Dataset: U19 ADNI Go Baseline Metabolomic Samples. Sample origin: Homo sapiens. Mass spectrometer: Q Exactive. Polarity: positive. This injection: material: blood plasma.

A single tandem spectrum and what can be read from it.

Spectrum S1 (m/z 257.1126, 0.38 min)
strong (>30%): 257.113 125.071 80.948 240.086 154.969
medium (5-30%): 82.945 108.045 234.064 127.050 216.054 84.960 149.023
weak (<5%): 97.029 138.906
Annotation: Tentative composition C11H17N2O5+.
